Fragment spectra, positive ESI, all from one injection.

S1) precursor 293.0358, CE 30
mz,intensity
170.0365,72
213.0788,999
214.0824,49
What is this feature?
Likely formula C10H13ClN2O4S ([M+H]+, ion C10H14ClN2O4S+).
Possible structures for C10H13ClN2O4S [M+H]+ (probability): O=S(=O)(O)Oc1cc(N2CCNCC2)ccc1Cl (in silico) 10%; none of these 90%
Peak assignments: 170.0365 C8H9ClNO+ (loss of C2H5NO3S); 213.0788 C10H14ClN2O+ (loss of SO3)

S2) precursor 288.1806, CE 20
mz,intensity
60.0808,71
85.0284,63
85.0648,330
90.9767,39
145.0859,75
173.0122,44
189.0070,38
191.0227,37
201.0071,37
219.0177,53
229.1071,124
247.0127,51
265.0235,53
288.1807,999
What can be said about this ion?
Tentatively the lipid CAR 7:1;O (C14H25NO5, [M+H]+).
Peak assignments: 60.0808 C3H10N+; 85.0284 C4H5O2+; 85.0648 C5H9O+; 145.0859 C7H13O3+ (loss of C7H13NO2); 229.1071 C11H17O5+ (loss of C3H9N); 288.1807 precursor

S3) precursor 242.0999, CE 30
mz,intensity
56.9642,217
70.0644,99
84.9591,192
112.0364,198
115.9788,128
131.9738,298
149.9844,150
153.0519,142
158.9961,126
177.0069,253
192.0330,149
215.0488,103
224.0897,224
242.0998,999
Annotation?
Ion formula C9H17NNaO5+; adduct and structure open. This scan alone may not settle the call.

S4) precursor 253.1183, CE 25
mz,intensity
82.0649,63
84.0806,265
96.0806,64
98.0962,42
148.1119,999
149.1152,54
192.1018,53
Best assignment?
Tentative composition C12H17N2O4+.
Peak assignments: 82.0649 C5H8N+ (loss of C7H9NO4); 84.0806 C5H10N+ (loss of C7H7NO4); 96.0806 C6H10N+ (loss of C6H7NO4); 98.0962 C6H12N+ (loss of C6H5NO4); 148.1119 C10H14N+ (loss of C2H3NO4); 192.1018 C11H14NO2+ (loss of CH3NO2)

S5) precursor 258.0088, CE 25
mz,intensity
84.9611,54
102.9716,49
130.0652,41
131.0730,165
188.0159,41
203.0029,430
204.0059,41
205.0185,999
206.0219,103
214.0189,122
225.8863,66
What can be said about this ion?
Reads as iron adduct ion (FeC11H10N2O2+).

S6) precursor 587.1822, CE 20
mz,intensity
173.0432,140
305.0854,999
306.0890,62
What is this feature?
Tentative composition C22H28N8NaO10+.
Peak assignments: 173.0432 C6H6N4NaO+; 305.0854 C11H14N4NaO5+

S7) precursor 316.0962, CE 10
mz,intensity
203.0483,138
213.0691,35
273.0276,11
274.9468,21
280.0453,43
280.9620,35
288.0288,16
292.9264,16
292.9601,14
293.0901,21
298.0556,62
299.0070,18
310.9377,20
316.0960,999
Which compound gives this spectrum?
Ion formula C12H18N3O5S+; adduct and structure open. This scan alone may not settle the call.

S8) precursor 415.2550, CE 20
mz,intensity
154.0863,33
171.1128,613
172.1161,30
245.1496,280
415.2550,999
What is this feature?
Likely formula C19H34N4O6 ([M+H]+, ion C19H35N4O6+).
Peak assignments: 154.0863 C8H12NO2+; 171.1128 C8H15N2O2+; 245.1496 C11H21N2O4+ (loss of C8H14N2O2); 415.2550 precursor

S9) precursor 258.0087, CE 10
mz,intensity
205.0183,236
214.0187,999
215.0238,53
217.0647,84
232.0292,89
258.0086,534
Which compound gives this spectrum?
Reads as iron adduct ion (FeC11H10N2O2+). This scan alone may not settle the call.

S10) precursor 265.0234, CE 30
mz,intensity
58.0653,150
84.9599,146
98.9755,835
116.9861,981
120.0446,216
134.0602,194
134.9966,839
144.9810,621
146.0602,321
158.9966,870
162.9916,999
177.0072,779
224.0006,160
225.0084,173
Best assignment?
Reads as calcium adduct ion (CaC7H13O8+).

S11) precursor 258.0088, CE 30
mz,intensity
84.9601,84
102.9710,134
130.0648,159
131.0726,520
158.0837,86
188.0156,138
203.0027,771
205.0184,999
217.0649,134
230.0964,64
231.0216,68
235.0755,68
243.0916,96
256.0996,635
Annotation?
Reads as iron adduct ion (FeC11H10N2O2+).

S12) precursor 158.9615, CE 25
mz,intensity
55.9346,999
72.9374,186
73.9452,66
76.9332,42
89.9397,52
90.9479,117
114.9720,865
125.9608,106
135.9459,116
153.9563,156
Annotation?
Likely inorganic or metal-containing ion.

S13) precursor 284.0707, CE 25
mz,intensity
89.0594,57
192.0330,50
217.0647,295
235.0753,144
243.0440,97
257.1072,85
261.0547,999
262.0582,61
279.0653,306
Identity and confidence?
Likely metal adduct ion.

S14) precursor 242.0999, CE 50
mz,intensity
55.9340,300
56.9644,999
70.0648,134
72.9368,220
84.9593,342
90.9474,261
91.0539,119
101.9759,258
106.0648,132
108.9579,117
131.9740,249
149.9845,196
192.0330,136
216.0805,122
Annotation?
Ion formula C9H17NNaO5+; adduct and structure open. This scan alone may not settle the call. Much of the strong signal is not assigned to this ion.

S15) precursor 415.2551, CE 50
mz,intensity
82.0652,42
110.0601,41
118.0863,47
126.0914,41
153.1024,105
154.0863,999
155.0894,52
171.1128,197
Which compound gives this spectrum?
Likely formula C19H34N4O6 ([M+H]+, ion C19H35N4O6+). This scan alone may not settle the call.
Peak assignments: 82.0652 C5H8N+; 110.0601 C6H8NO+; 118.0863 C5H12NO2+; 126.0914 C7H12NO+; 153.1024 C8H13N2O+; 154.0863 C8H12NO2+; 171.1128 C8H15N2O2+

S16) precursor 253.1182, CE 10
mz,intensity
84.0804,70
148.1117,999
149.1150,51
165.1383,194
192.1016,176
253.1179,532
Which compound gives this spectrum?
Tentative composition C12H17N2O4+. This scan alone may not settle the call.
Peak assignments: 84.0804 C5H10N+ (loss of C7H7NO4); 148.1117 C10H14N+ (loss of C2H3NO4); 165.1383 C10H17N2+ (loss of C2O4); 192.1016 C11H14NO2+ (loss of CH3NO2); 253.1179 precursor

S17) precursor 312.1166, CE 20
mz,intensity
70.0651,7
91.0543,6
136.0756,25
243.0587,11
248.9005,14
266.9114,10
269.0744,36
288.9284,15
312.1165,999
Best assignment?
Tentatively 6-piperazin-1-ylbenzo[b][1,4]benzothiazepin-2-ol, Oc1ccc2c(c1)Sc1ccccc1C(N1CCNCC1)=N2 or a related isomer (C17H17N3OS, [M+H]+).
Possible structures for C17H17N3OS [M+H]+ (probability): 6-piperazin-1-ylbenzo[b][1,4]benzothiazepin-2-ol, Oc1ccc2c(c1)Sc1ccccc1C(N1CCNCC1)=N2 38%; Oc1ccc2c(c1)C(N1CCNCC1)=Nc1ccccc1S2 (in silico) 4%; none of these 58%
Peak assignments: 70.0651 C4H8N+; 91.0543 C7H7+; 136.0756 C8H10NO+ (loss of C9H8N2S); 243.0587 C13H11N2OS+ (loss of C4H7N); 269.0744 C15H13N2OS+ (loss of C2H5N); 312.1165 precursor

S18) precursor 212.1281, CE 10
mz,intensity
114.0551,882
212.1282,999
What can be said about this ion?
Tentative composition C11H18NO3+.
Peak assignments: 114.0551 C5H8NO2+ (loss of C6H10O); 212.1282 precursor

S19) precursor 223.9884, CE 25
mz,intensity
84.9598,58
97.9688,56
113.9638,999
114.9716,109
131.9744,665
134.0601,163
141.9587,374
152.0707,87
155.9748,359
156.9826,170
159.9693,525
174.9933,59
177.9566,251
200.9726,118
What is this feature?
Likely inorganic or metal-containing ion.

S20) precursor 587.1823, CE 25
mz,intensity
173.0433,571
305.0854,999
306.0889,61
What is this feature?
Tentative composition C22H28N8NaO10+.
Peak assignments: 173.0433 C6H6N4NaO+; 305.0854 C11H14N4NaO5+

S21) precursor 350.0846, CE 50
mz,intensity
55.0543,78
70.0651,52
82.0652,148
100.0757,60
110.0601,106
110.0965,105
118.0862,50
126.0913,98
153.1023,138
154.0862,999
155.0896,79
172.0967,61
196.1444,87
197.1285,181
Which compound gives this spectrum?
[M+Na]+ of C14H17NO8; probably Acetaminophen glucuronide, CC(=O)Nc1ccc(OC2OC(C(=O)O)C(O)C(O)C2O)cc1 or a near isomer. Likely class: Organooxygen compounds. This scan alone may not settle the call.
Possible structures for C14H17NO8 [M+Na]+ (probability): Acetaminophen glucuronide, CC(=O)Nc1ccc(OC2OC(C(=O)O)C(O)C(O)C2O)cc1 83%; none of these 17%
Peak assignments: 55.0543 C4H7+; 70.0651 C4H8N+; 82.0652 C5H8N+; 100.0757 C5H10NO+; 110.0601 C6H8NO+; 110.0965 C7H12N+; 118.0862 C5H12NO2+; 126.0913 C7H12NO+; 154.0862 C8H12NO2+ (loss of C6H5NaO6); 172.0967 C8H14NO3+ (loss of C6H3NaO5)

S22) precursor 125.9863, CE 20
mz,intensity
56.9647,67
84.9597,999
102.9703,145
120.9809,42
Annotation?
Reads as calcium adduct ion (CaC3H4NO2+).

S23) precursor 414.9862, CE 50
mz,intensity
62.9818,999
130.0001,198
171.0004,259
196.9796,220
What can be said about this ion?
Likely inorganic or metal-containing ion. This scan alone may not settle the call.

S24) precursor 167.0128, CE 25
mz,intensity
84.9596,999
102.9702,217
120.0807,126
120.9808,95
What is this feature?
Likely inorganic or metal-containing ion.

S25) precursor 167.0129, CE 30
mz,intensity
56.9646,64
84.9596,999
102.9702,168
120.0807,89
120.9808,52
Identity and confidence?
Likely inorganic or metal-containing ion.

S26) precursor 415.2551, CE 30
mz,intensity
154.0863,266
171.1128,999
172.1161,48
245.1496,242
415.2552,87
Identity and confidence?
Likely formula C19H34N4O6 ([M+H]+, ion C19H35N4O6+).
Peak assignments: 154.0863 C8H12NO2+; 171.1128 C8H15N2O2+; 245.1496 C11H21N2O4+ (loss of C8H14N2O2); 415.2552 precursor

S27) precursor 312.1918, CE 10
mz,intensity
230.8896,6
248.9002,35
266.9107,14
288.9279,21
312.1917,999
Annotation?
Tentative composition C15H26N3O4+. This scan alone may not settle the call.

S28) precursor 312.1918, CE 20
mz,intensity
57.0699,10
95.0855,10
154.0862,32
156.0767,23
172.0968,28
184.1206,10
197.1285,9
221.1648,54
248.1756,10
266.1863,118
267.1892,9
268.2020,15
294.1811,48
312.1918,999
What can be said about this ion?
Likely formula C15H25N3O4 ([M+H]+, ion C15H26N3O4+).
Possible structures for C15H25N3O4 [M+H]+ (probability): CCCCCC1OC(O)CC1n1cnc(CC(N)C(=O)O)c1 10%; none of these 90%
Peak assignments: 57.0699 C4H9+; 95.0855 C7H11+; 154.0862 C8H12NO2+ (loss of C7H14N2O2); 156.0767 C6H10N3O2+ (loss of C9H16O2); 172.0968 C8H14NO3+ (loss of C7H12N2O); 197.1285 C10H17N2O2+ (loss of C5H9NO2); 221.1648 C13H21N2O+ (loss of C2H5NO3); 248.1756 C14H22N3O+ (loss of CH2O2 + H2O); 266.1863 C14H24N3O2+ (loss of CH2O2); 268.2020 C14H26N3O2+ (loss of CO2); 294.1811 C15H24N3O3+ (loss of H2O); 312.1918 precursor

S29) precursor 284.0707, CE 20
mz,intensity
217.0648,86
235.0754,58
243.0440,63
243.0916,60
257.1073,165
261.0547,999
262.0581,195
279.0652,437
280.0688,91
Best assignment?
Likely metal adduct ion.

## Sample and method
Study organism: Homo sapiens
Data set: Recurrent unidentified spectra of human plasma (consensus spectra)
